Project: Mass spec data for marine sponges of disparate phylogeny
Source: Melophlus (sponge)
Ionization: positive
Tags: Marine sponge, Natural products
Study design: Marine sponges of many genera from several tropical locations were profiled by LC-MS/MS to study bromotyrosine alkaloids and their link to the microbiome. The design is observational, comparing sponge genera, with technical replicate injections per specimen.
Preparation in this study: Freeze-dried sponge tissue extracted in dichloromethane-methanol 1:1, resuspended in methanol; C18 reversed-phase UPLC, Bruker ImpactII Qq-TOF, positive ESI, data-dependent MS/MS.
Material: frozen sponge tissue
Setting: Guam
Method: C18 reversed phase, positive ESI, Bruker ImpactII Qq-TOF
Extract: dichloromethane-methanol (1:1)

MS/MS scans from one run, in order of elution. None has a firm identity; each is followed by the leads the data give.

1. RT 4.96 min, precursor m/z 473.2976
70.0651 <24> C4H8N+,
72.0812 <40> C4H10N+,
84.0809 <10> C5H10N+,
86.0969 <100> C5H12N+,
102.0547 <13> C4H8NO2+,
116.0707 <17> C5H10NO2+,
144.0654 <29> C6H10NO3+,
147.0764 <15> C5H11N2O3+,
161.0918 <11> C6H13N2O3+,
162.0759 <53> C6H12NO4+,
171.1487 <16> C9H19N2O+,
185.1644 <46> C10H21N2O+,
199.1438 <12> C10H19N2O2+,
201.1239 <9> C9H17N2O3+,
213.1597 <46> C11H21N2O2+,
215.1386 <9> C10H19N2O3+,
229.1547 <27> C11H21N2O3+,
243.1702 <11> C12H23N2O3+,
245.1144 <9> C10H17N2O5+,
247.1281 <15> C10H19N2O5+,
259.1295 <11> C11H19N2O5+,
260.1607 <20> C11H22N3O4+,
261.1445 <85> C11H21N2O5+,
262.1471 <14>,
275.1599 <35> C12H23N2O5+,
312.2281 <28> C16H30N3O3+,
326.2438 <10> C17H32N3O3+,
473.2976 <53> precursor
Annotation?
Tentative composition C22H41N4O7+. Estimated probability 0.56.

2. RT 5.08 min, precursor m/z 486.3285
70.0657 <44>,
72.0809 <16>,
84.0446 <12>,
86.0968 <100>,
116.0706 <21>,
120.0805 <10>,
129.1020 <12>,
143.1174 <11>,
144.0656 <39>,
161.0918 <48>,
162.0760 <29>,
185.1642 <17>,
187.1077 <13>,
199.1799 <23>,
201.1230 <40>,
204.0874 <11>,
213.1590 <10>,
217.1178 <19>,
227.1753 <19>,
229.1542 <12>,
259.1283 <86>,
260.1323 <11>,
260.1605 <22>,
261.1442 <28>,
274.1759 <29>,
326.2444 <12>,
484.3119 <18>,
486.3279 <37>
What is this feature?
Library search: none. No formula scored well. Fragments with one fitting formula: 161.0918 C6H13N2O3+, 144.0656 C6H10NO3+, 120.0805 C8H10N+, 116.0706 C5H10NO2+, 86.0968 C5H12N+, 84.0446 C4H6NO+, 72.0809 C4H10N+, 70.0657 C4H8N+. Possible markers: 86.0968 (leucine or isoleucine immonium), 70.0657 (proline immonium).

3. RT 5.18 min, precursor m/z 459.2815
70.0657 <20> C4H8N+,
72.0809 <17> C4H10N+,
84.0805 <9> C5H10N+,
86.0965 <100> C5H12N+,
116.0708 <20> C5H10NO2+,
120.0809 <14> C8H10N+,
126.0549 <8> C6H8NO2+,
134.0817 <8> C5H12NO3+,
138.0547 <10> C7H8NO2+,
144.0656 <15> C6H10NO3+,
157.1335 <23> C8H17N2O+,
162.0767 <26> C6H12NO4+,
185.1276 <15> C9H17N2O2+,
185.1646 <13> C10H21N2O+,
201.1230 <13> C9H17N2O3+,
204.0868 <9> C8H14NO5+,
213.1595 <23> C11H21N2O2+,
215.1381 <11> C10H19N2O3+,
229.1544 <31> C11H21N2O3+,
247.1657 <21> C11H23N2O4+,
263.1390 <8>,
275.1606 <52> C12H23N2O5+,
276.1638 <8>,
298.2128 <20> C15H28N3O3+,
326.2436 <13> C17H32N3O3+,
346.2115 <10> C19H28N3O3+,
457.2725 <10>,
459.2814 <31> precursor
Identity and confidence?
Tentative composition C21H39N4O7+. Estimated probability 0.77.

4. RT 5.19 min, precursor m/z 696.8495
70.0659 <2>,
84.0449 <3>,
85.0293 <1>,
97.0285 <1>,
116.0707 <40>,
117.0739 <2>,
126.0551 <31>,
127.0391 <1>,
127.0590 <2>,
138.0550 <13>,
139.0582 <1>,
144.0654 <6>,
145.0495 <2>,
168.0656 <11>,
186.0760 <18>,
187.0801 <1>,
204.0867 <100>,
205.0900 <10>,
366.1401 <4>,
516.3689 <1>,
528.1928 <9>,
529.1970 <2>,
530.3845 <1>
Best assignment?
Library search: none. No formula scored well. Fragments with one fitting formula: 168.0656 C8H10NO3+, 144.0654 C6H10NO3+, 138.0550 C7H8NO2+, 126.0551 C6H8NO2+, 116.0707 C5H10NO2+.

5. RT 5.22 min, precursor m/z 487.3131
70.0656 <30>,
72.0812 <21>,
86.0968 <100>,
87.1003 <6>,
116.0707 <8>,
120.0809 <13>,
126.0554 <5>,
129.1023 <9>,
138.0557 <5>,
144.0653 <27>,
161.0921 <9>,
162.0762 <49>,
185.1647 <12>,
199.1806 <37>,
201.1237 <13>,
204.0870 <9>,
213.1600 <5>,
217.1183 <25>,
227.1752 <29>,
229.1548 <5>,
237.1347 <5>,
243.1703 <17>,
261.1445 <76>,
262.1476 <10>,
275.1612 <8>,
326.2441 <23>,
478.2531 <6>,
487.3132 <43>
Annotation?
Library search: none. No formula scored well. Fragments with one fitting formula: 161.0921 C6H13N2O3+, 144.0653 C6H10NO3+, 138.0557 C7H8NO2+, 126.0554 C6H8NO2+, 120.0809 C8H10N+, 116.0707 C5H10NO2+, 86.0968 C5H12N+, 72.0812 C4H10N+, 70.0656 C4H8N+. Possible markers: 86.0968 (leucine or isoleucine immonium), 70.0656 (proline immonium).

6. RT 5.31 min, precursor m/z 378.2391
70.0654 <15> C4H8N+,
72.0810 <17> C4H10N+,
84.0812 <4> C5H10N+,
86.0968 <67> C5H12N+,
116.0709 <9> C5H10NO2+,
120.0810 <22> C8H10N+,
166.0865 <14> C9H12NO2+,
185.1649 <73> C10H21N2O+,
186.1672 <7>,
187.1435 <4>,
211.1429 <4> C11H19N2O2+,
213.1599 <100> C11H21N2O2+,
214.1633 <14>,
215.1379 <5> C10H19N2O3+,
233.1653 <5> C14H21N2O+,
261.1599 <4> C15H21N2O2+,
263.1399 <15> C14H19N2O3+,
265.1546 <12> C14H21N2O3+,
376.2244 <13>,
378.2384 <10> precursor
What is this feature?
[M+H]+ of C20H31N3O4; a weak lead is Leu-Val-Phe, CC(C)CC(N)C(=O)NC(C(=O)NC(Cc1ccccc1)C(=O)O)C(C)C or something close to it. Likely class: Polypeptides. Estimated probability 0.52.
Chance of each structure for C20H31N3O4 [M+H]+: Leu-Val-Phe, CC(C)CC(N)C(=O)NC(C(=O)NC(Cc1ccccc1)C(=O)O)C(C)C: 0.18 | Ile-Val-Phe, CCC(C)C(N)C(=O)NC(C(=O)NC(Cc1ccccc1)C(=O)O)C(C)C: 0.09 | Val-Ile-Phe, CCC(C)C(NC(=O)C(N)C(C)C)C(=O)NC(Cc1ccccc1)C(=O)O: 0.03 | not listed: 0.70

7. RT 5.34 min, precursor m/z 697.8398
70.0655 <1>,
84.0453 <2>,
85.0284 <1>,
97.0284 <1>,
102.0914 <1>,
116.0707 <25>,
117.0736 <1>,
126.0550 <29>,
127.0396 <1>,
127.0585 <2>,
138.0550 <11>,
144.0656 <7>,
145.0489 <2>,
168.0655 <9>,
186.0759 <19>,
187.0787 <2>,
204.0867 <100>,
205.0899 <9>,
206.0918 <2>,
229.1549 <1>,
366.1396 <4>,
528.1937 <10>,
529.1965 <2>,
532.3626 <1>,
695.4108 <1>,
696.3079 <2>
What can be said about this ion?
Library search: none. No formula scored well. Fragments with one fitting formula: 144.0656 C6H10NO3+, 116.0707 C5H10NO2+.

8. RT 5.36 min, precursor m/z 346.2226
70.0661 <6>,
72.0809 <6>,
85.0290 <27> C4H5O2+,
86.0971 <17>,
116.0705 <5>,
120.0812 <6>,
139.1119 <5> C9H15O+,
167.1070 <7> C10H15O2+,
185.1174 <6> C10H17O3+,
185.1655 <8>,
213.1607 <9>,
346.2233 <100> precursor
What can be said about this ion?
Tentative composition C17H32NO6+. This spectrum alone may not be enough to confirm it. Estimated probability 0.60.

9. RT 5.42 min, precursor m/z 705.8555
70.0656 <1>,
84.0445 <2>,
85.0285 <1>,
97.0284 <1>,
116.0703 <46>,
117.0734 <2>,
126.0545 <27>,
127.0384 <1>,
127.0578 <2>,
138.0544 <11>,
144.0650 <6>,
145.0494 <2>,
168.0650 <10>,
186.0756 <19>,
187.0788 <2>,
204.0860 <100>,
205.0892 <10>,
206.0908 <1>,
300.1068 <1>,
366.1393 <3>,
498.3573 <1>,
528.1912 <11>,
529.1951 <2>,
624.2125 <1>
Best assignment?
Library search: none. No formula scored well. Fragments with one fitting formula: 144.0650 C6H10NO3+, 116.0703 C5H10NO2+.

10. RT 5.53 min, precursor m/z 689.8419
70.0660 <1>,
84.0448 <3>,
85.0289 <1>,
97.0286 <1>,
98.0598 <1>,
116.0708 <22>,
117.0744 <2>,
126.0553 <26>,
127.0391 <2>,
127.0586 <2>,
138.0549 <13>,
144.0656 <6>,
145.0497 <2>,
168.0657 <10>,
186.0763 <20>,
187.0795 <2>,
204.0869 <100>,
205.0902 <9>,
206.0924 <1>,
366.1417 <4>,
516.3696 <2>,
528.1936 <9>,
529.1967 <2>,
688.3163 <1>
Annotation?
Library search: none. No formula scored well. Fragments with one fitting formula: 168.0657 C8H10NO3+, 144.0656 C6H10NO3+, 126.0553 C6H8NO2+, 116.0708 C5H10NO2+.

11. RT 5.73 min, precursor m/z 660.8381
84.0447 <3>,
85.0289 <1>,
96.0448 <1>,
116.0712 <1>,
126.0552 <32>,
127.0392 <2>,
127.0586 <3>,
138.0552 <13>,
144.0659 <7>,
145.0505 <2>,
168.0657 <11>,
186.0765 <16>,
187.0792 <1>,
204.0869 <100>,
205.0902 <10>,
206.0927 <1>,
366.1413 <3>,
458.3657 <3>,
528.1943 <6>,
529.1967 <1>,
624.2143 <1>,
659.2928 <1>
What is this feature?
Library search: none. No formula scored well. Fragments with one fitting formula: 168.0657 C8H10NO3+, 144.0659 C6H10NO3+, 138.0552 C7H8NO2+, 126.0552 C6H8NO2+.

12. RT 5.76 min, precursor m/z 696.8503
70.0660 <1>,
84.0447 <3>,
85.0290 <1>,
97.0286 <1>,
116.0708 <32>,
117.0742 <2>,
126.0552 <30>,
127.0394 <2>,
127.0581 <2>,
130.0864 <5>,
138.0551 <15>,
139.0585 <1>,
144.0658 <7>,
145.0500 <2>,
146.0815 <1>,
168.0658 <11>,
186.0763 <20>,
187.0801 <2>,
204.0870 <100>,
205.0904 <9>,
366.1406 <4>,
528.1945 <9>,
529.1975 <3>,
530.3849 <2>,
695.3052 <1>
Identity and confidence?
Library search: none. No formula scored well. Fragments with one fitting formula: 168.0658 C8H10NO3+, 144.0658 C6H10NO3+, 138.0551 C7H8NO2+, 126.0552 C6H8NO2+, 116.0708 C5H10NO2+.

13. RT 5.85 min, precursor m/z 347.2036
85.0291 <2>,
86.0967 <3>,
163.0729 <100> C6H7N6+,
164.0746 <7>,
177.0884 <18> C7H9N6+,
207.0984 <5> C7H15N2O5+,
209.1150 <5>,
239.1254 <70> C11H17N3O3+•,
240.1277 <7>,
283.1503 <3>,
315.1786 <17> C12H23N6O4+ (loss of CH4O),
316.1778 <2>
What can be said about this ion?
Tentatively COCNc1nc(N(COC)COC)nc(N(COC)COC)n1 (C13H26N6O5, [M+H]+). Likely class: Triazines. Estimated probability 0.69.
Chance of each structure for C13H26N6O5 [M+H]+: COCNc1nc(N(COC)COC)nc(N(COC)COC)n1: 0.69 | not listed: 0.31

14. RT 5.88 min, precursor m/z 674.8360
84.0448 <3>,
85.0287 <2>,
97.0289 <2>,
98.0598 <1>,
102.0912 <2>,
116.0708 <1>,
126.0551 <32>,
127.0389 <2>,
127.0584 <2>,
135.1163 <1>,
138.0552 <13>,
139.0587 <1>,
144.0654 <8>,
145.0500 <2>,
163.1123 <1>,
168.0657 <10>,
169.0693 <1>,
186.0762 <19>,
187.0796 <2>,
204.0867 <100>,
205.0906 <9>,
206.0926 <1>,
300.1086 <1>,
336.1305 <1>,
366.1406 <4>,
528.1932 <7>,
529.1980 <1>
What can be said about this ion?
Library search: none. No formula scored well. Fragments with one fitting formula: 168.0657 C8H10NO3+, 144.0654 C6H10NO3+, 138.0552 C7H8NO2+, 126.0551 C6H8NO2+.

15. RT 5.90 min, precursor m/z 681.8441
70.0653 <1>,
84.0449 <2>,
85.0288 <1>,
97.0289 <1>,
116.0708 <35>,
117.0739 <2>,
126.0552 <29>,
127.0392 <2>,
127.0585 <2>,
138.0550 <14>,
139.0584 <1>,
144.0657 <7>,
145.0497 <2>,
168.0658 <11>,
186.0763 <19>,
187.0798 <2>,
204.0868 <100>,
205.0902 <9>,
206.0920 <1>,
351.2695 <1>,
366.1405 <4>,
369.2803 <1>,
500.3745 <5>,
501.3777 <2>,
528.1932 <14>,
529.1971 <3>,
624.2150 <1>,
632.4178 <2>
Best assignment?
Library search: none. No formula scored well. Fragments with one fitting formula: 168.0658 C8H10NO3+, 144.0657 C6H10NO3+, 138.0550 C7H8NO2+, 126.0552 C6H8NO2+, 116.0708 C5H10NO2+.

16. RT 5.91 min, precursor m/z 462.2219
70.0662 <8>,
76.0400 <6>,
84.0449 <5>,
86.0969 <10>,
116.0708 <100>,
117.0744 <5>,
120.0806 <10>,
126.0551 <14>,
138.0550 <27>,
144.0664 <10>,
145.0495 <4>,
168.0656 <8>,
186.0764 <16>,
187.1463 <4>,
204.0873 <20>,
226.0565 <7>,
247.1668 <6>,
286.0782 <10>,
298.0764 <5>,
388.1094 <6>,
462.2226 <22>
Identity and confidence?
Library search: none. No formula scored well. Fragments with one fitting formula: 168.0656 C8H10NO3+, 144.0664 C6H10NO3+, 138.0550 C7H8NO2+, 126.0551 C6H8NO2+, 120.0806 C8H10N+, 116.0708 C5H10NO2+, 86.0969 C5H12N+, 84.0449 C4H6NO+, 76.0400 C2H6NO2+.

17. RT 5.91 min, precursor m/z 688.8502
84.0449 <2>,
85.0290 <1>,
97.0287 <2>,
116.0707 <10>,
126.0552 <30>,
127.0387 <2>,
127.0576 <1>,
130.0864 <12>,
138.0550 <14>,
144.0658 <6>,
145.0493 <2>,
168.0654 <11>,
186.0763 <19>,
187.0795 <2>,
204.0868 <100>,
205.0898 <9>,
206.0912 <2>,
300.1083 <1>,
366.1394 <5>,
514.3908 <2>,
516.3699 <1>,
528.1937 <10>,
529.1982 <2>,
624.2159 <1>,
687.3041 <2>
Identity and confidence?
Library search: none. No formula scored well. Fragments with one fitting formula: 144.0658 C6H10NO3+, 138.0550 C7H8NO2+, 130.0864 C6H12NO2+, 126.0552 C6H8NO2+, 116.0707 C5H10NO2+.

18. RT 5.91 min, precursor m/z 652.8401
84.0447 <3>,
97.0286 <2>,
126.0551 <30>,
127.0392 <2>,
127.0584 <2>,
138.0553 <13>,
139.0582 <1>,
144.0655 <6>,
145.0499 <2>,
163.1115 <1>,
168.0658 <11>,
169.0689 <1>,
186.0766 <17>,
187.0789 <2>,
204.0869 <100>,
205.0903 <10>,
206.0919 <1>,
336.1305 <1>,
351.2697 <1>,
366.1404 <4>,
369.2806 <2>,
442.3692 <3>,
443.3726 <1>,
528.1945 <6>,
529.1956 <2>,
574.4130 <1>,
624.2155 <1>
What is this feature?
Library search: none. No formula scored well. Fragments with one fitting formula: 168.0658 C8H10NO3+, 144.0655 C6H10NO3+, 138.0553 C7H8NO2+, 126.0551 C6H8NO2+.

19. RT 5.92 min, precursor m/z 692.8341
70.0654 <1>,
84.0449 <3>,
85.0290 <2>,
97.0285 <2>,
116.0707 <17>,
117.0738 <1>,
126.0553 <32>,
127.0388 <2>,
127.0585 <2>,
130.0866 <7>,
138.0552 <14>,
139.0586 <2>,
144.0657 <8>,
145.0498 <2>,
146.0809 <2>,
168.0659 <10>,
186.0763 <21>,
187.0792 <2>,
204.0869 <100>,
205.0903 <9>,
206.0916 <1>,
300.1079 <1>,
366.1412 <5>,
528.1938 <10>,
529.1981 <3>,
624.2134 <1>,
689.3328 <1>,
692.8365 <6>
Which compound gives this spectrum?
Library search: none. No formula scored well. Fragments with one fitting formula: 168.0659 C8H10NO3+, 144.0657 C6H10NO3+, 138.0552 C7H8NO2+, 130.0866 C6H12NO2+, 126.0553 C6H8NO2+, 116.0707 C5H10NO2+.
